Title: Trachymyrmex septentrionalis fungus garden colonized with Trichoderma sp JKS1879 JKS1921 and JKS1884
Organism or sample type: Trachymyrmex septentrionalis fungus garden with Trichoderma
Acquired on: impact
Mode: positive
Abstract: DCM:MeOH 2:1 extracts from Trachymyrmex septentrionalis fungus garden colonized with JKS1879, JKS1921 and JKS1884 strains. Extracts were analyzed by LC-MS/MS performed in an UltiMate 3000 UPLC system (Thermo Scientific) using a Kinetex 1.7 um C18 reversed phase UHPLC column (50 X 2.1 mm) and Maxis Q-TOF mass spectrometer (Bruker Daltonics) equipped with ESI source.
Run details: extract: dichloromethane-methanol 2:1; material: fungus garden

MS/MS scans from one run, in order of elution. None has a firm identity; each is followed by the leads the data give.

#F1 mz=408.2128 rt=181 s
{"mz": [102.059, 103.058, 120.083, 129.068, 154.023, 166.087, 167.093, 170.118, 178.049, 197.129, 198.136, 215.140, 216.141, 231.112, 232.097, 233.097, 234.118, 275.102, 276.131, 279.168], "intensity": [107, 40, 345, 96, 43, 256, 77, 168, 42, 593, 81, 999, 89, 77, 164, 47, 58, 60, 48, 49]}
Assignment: [M+H]+ of C20H29N3O6; a weak lead is Glu-Ile-Phe, CCC(C)C(NC(=O)C(N)CCC(=O)O)C(=O)NC(Cc1ccccc1)C(=O)O or something close to it. Class: Polypeptides. Confidence 0.53.
Possible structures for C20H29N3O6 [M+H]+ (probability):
  Glu-Ile-Phe, CCC(C)C(NC(=O)C(N)CCC(=O)O)C(=O)NC(Cc1ccccc1)C(=O)O (0.23)
  Glu-Leu-Phe, CC(C)CC(NC(=O)C(N)CCC(=O)O)C(=O)NC(Cc1ccccc1)C(=O)O (0.05)
  not listed (0.72)
Peak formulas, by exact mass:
  233.097 C17H13O+
  232.097 C13H14NO3+
  215.140 C10H19N2O3+
  197.129 C10H17N2O2+
  170.118 C9H16NO2+
  167.093 C6H15O5+
  166.087 C9H12NO2+
  129.068 C5H9N2O2+

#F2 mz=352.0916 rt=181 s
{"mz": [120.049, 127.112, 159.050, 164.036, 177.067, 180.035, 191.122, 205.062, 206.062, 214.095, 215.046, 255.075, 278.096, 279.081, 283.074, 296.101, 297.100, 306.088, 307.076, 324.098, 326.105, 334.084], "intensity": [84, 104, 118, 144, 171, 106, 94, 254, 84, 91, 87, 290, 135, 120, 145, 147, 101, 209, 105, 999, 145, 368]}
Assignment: Tentative composition C18H14N3O5+. Confidence 0.60.
Possible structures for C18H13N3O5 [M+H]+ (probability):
  CN1C(=O)C2(C(C#N)=C(N)Oc3c2oc(CO)cc3=O)c2ccccc21 (0.19)
  not listed (0.81)
Peak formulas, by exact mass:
  334.084 C18H12N3O4+ (H2O lost)
  324.098 C17H14N3O4+ (CO lost)
  306.088 C17H12N3O3+ (CH2O2 lost)
  283.074 C15H11N2O4+ (C3H3NO lost)
  215.046 C11H7N2O3+
  206.062 C14H8NO+
  205.062 C10H9N2O3+
  177.067 C9H9N2O2+
  164.036 C8H6NO3+

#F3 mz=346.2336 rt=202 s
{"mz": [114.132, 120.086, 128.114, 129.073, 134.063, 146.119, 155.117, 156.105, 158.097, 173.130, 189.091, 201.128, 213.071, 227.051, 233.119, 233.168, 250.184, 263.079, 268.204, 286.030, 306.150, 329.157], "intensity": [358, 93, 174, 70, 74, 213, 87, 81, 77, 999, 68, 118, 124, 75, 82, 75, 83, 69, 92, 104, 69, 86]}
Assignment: Tentative composition C16H32N3O5+. Confidence 0.60.
Peak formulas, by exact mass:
  268.204 C14H26N3O2+ (C2H6O3 lost)
  201.128 C14H17O+
  189.091 C12H13O2+
  173.130 C8H17N2O2+
  158.097 C11H12N+
  146.119 C7H16NO2+
